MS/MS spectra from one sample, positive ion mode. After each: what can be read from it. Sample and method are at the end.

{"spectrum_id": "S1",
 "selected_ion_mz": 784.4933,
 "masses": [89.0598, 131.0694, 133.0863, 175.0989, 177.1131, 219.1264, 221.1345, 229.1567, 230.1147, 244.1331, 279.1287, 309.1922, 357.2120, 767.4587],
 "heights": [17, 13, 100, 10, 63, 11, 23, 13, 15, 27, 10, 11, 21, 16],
 "assignment": ["C4H9O2+", "C6H11O3+", "C6H13O3+", "", "C8H17O4+", "", "C17H17+", "C16H21O+", "", "C15H18NO2+", "", "C14H29O7+", "C15H33O9+", "C34H71O18+"]}
ID: Best ion formula, uncertain: C34H74NO18+. Retention 214 s.

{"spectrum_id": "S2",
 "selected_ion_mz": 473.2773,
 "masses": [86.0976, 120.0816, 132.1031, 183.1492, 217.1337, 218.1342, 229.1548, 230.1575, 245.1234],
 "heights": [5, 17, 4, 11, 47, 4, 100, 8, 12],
 "assignment": ["C5H12N+", "C8H10N+", "C6H14NO2+", "C10H19N2O+", "C13H17N2O+", "", "C11H21N2O3+", "", "C9H17N4O4+"]}
ID: The ion is C25H37N4O5+. Class: Polypeptides. This scan alone may not settle the call. Retention 217 s.

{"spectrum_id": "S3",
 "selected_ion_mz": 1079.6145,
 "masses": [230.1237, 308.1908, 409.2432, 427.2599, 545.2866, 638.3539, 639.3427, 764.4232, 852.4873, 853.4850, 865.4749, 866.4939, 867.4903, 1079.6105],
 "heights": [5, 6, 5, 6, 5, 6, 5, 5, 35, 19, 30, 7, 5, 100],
 "assignment": ["C8H16N5O3+", "", "", "", "", "", "", "", "", "", "", "", "", "C49H83N12O15+ (precursor)"]}
ID: Likely formula C49H82N12O15 ([M+H]+, ion C49H83N12O15+). Class: Polypeptides. Retention 209 s.
Chance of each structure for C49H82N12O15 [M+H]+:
0.33 CCC(C)C(NC(=O)C(N)CC(N)=O)C(=O)N1CCCC1C(=O)N1CCCC1C(=O)NC(CC(C)C)C(=O)NC(C(=O)NC(CCC(N)=O)C(=O)NC(C(=O)N1CCCC1C(=O)NC(C(=O)O)C(C)C)C(C)O)C(C)O
0.03 CC(C)CC(NC(=O)C1CCCN1C(=O)C1CCCN1C(=O)C(CC(C)C)NC(=O)C(N)CC(N)=O)C(=O)NC(C(=O)NC(CCC(N)=O)C(=O)NC(C(=O)N1CCCC1C(=O)NC(C(=O)O)C(C)C)C(C)O)C(C)O (in silico)
0.64 not listed

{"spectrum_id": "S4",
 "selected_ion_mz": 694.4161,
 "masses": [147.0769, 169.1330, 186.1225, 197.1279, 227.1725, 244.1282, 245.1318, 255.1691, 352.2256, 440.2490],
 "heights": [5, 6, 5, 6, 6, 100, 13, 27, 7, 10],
 "assignment": ["C5H11N2O3+", "C9H17N2O+", "C8H16N3O2+", "C10H17N2O2+", "", "", "", "", "", ""]}
ID: Likely formula C33H55N7O9 ([M+H]+, ion C33H56N7O9+). Retention 214 s.

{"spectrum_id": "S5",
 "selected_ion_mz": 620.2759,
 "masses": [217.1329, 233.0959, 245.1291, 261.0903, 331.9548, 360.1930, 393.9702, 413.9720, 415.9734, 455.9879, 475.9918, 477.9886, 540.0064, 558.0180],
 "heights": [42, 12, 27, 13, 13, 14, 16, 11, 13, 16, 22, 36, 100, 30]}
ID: Likely formula C29H41N5O8S ([M+H]+, ion C29H42N5O8S+). Much of the strong signal is not assigned to this ion. Retention 215 s.

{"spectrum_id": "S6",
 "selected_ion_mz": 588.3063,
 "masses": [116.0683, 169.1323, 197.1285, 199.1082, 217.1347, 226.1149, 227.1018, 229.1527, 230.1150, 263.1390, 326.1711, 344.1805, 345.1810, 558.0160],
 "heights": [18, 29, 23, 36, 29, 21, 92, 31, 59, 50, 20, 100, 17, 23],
 "assignment": ["", "", "C10H17N2O2+", "C9H15N2O3+", "C13H17N2O+", "C5H16N5O5+", "C10H15N2O4+", "C11H21N2O3+", "", "C14H19N2O3+", "", "", "", ""]}
ID: [M+H]+ of C29H41N5O8; a weak lead is CC(C)C(NC(=O)C1CCCN1)C(=O)NC(CCC(=O)O)C(=O)N1CCCC1C(=O)NC(Cc1ccccc1)C(=O)O or something close to it. Class: Polypeptides. Retention 209 s.

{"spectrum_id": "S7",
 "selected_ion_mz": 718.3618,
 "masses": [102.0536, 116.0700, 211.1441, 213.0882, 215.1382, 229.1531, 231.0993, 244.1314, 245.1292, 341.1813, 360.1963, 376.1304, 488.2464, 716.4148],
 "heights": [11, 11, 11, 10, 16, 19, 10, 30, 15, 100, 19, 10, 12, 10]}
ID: By mass alone: 116.0700 C5H10NO2+, 102.0536 C4H8NO2+. Formula: undetermined. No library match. Retention 212 s.

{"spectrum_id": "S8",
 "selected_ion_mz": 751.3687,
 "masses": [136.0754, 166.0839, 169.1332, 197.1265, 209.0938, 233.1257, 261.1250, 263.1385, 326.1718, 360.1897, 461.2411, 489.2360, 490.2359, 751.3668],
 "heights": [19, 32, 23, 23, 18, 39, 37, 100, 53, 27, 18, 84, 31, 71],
 "assignment": ["C8H10NO+", "", "C9H17N2O+", "", "", "", "", "C14H19N2O3+", "", "", "", "", "", "C38H51N6O10+ (precursor)"]}
ID: [M+H]+ of C38H50N6O10; probably CC(C)C(NC(=O)C1CCCN1C(=O)C(N)Cc1ccc(O)cc1)C(=O)NC(CCC(=O)O)C(=O)N1CCCC1C(=O)NC(Cc1ccccc1)C(=O)O or a near isomer. Class: Carboxylic acids and derivatives. Retention 217 s.
Chance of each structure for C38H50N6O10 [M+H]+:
0.77 CC(C)C(NC(=O)C1CCCN1C(=O)C(N)Cc1ccc(O)cc1)C(=O)NC(CCC(=O)O)C(=O)N1CCCC1C(=O)NC(Cc1ccccc1)C(=O)O
0.23 not listed

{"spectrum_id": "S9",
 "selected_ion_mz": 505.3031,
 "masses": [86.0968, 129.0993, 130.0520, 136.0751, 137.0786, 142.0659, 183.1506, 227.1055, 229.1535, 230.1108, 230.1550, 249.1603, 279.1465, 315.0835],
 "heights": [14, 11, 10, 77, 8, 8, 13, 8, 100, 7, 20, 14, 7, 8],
 "assignment": ["C5H12N+", "", "", "C8H10NO+", "", "C10H8N+", "C10H19N2O+", "C15H15O2+", "C11H21N2O3+", "C9H16N3O4+", "", "C14H21N2O2+", "C13H19N4O3+", ""]}
ID: [M+H]+ of C26H40N4O6; a weak lead is CCC(C)C(NC(=O)C1CCCN1C(=O)C(NC(=O)C(N)Cc1ccc(O)cc1)C(C)CC)C(=O)O or something close to it. This scan alone may not settle the call. Retention 209 s.
Chance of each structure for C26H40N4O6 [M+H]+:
0.34 CCC(C)C(NC(=O)C1CCCN1C(=O)C(NC(=O)C(N)Cc1ccc(O)cc1)C(C)CC)C(=O)O
0.03 CCC(C)C(NC(=O)C1CCCN1C(=O)C(CC(C)C)NC(=O)C(N)Cc1ccc(O)cc1)C(=O)O (in silico)
0.63 not listed

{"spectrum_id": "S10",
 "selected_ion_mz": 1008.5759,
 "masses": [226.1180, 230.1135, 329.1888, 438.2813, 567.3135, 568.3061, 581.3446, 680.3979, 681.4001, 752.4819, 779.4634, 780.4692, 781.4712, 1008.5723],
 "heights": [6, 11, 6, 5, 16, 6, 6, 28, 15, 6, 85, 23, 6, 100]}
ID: [M+H]+ of C46H77N11O14; a weak lead is CCC(C)C(NC(=O)C(CCC(=O)O)NC(=O)C(CC(C)C)NC(=O)C(CCC(N)=O)NC(=O)C1CCCN1C(=O)C(N)C(C)C)C(=O)NC(C(=O)N1CCCC1C(=O)NC(CC(N)=O)C(=O)O)C(C)C or something close to it. Retention 213 s.
Chance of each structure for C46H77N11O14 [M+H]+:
0.57 CCC(C)C(NC(=O)C(CCC(=O)O)NC(=O)C(CC(C)C)NC(=O)C(CCC(N)=O)NC(=O)C1CCCN1C(=O)C(N)C(C)C)C(=O)NC(C(=O)N1CCCC1C(=O)NC(CC(N)=O)C(=O)O)C(C)C
0.43 not listed

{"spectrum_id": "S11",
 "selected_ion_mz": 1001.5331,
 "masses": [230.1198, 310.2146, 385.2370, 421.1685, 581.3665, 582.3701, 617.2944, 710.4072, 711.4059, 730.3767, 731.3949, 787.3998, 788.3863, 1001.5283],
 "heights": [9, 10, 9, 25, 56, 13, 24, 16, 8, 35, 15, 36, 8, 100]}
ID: [M+H]+ of C47H72N10O14; a weak lead is CC(C)CC(NC(=O)C(NC(=O)C1CCCN1C(=O)C(CCC(=O)O)NC(=O)C(CCC(N)=O)NC(=O)C(N)Cc1ccc(O)cc1)C(C)C)C(=O)NCC(=O)N1CCCC1C(=O)NC(C(=O)O)C(C)C or something close to it. This scan alone may not settle the call. Retention 213 s.
Chance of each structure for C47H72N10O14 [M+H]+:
0.31 CC(C)CC(NC(=O)C(NC(=O)C1CCCN1C(=O)C(CCC(=O)O)NC(=O)C(CCC(N)=O)NC(=O)C(N)Cc1ccc(O)cc1)C(C)C)C(=O)NCC(=O)N1CCCC1C(=O)NC(C(=O)O)C(C)C
0.69 not listed

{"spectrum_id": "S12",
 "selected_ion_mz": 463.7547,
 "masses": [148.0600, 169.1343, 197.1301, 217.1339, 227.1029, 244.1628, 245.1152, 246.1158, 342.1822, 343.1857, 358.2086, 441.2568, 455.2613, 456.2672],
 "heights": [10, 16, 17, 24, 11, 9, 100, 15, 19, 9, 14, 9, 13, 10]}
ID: Formula: undetermined. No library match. Retention 217 s.

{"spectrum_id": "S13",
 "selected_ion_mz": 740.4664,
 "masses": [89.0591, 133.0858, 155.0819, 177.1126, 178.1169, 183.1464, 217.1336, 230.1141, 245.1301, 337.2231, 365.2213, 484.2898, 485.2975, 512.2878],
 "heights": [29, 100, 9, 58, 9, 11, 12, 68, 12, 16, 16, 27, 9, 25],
 "assignment": ["C4H9O2+", "C6H13O3+", "", "C8H17O4+", "", "", "", "", "C19H17+", "C16H33O7+", "", "", "", ""]}
ID: Tentatively HO-PEG16-OH, OCCOCCOCCOCCOCCOCCOCCOCCOCCOCCOCCOCCOCCOCCOCCOCCO (C32H66O17, [M+NH4]+). Retention 210 s.
Chance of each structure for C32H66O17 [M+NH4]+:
0.64 HO-PEG16-OH, OCCOCCOCCOCCOCCOCCOCCOCCOCCOCCOCCOCCOCCOCCOCCOCCO
0.36 not listed

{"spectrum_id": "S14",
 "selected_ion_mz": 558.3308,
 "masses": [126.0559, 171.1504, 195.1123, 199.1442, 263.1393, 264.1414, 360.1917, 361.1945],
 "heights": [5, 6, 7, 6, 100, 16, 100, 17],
 "assignment": ["C6H8NO2+", "C9H19N2O+", "C10H15N2O2+", "C10H19N2O2+", "C14H19N2O3+", "", "", ""]}
ID: [M+H]+ of C29H43N5O6; probably CC(C)C(N)C(=O)NC(C(=O)N1CCCC1C(=O)N1CCCC1C(=O)NC(Cc1ccccc1)C(=O)O)C(C)C or a near isomer. Class: Polypeptides. Retention 210 s.
Chance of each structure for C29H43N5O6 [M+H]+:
0.78 CC(C)C(N)C(=O)NC(C(=O)N1CCCC1C(=O)N1CCCC1C(=O)NC(Cc1ccccc1)C(=O)O)C(C)C
0.22 not listed

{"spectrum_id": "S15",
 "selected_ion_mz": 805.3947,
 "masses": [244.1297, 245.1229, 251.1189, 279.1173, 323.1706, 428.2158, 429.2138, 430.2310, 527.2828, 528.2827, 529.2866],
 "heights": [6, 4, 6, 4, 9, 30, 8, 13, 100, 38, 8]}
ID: Likely formula C37H56N8O10S ([M+H]+, ion C37H57N8O10S+). Retention 209 s.
Chance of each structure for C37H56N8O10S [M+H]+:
0.21 CSCCC(N)C(=O)NC(Cc1ccccc1)C(=O)N1CCCC1C(=O)N1CCCC1C(=O)NC(CCC(N)=O)C(=O)NC(CO)C(=O)NC(C(=O)O)C(C)C (in silico)
0.79 not listed

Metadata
Mass spectrometer: maXis
Sample: setting: bioreactor; time: 24 h; treatment: Glycocholic acid
Data set: Bile Acid Bioreactor Samples
Repository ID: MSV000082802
